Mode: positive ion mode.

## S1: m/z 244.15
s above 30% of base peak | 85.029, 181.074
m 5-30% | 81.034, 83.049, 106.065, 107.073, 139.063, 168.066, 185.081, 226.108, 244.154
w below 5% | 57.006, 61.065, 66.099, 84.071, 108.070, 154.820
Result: No confident formula. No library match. Eluted at 333 s.

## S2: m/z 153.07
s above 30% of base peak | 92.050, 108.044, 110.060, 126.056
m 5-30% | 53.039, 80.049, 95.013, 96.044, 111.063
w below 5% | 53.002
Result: No confident formula. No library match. Eluted at 334 s.

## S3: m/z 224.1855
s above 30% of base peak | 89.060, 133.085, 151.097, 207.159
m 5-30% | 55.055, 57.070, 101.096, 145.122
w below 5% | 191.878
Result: No confident formula. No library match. Eluted at 335 s.

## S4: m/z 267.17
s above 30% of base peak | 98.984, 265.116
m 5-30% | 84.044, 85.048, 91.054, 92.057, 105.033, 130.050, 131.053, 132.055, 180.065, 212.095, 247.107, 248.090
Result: Small ions: 130.050 C5H8NO3+, 91.054 C7H7+, 84.044 C4H6NO+. Possible markers: 91.054 (benzyl or tropylium), 84.044 (glutamate or glutamine fragment). No confident formula. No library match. Eluted at 336 s.

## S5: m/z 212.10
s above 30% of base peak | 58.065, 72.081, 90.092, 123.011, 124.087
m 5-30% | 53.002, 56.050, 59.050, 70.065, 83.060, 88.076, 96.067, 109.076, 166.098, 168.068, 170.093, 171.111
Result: Small ions: 90.092 C4H12NO+, 88.076 C4H10NO+, 83.060 C4H7N2+, 72.081 C4H10N+, 70.065 C4H8N+, 59.050 C3H7O+, 58.065 C3H8N+, 56.050 C3H6N+. No confident formula. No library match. Eluted at 336 s.

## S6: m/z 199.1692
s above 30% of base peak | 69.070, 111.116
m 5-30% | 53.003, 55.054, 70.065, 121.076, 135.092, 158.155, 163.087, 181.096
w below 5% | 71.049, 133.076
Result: Small ions: 111.116 C8H15+, 69.070 C5H9+, 55.054 C4H7+. No confident formula. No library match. Eluted at 337 s.

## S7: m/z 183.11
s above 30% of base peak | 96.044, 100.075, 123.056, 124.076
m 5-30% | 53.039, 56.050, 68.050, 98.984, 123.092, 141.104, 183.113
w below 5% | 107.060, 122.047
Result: Small ions: 123.056 C6H7N2O+, 100.075 C5H10NO+, 56.050 C3H6N+. No confident formula. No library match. Eluted at 338 s.

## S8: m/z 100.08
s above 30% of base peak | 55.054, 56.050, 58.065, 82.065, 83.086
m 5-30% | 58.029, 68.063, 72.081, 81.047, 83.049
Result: No confident formula. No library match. Eluted at 338 s.

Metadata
Species: Homo sapiens
Mass spectrometer: Q Exactive
Sample metadata: material: urine; extract: chloroform/methanol/water (1:3:1); method: pHILIC, Q Exactive, positive mode MS/MS; smoking: ExSmoker; clinical group: resistant hypertension patients
Study: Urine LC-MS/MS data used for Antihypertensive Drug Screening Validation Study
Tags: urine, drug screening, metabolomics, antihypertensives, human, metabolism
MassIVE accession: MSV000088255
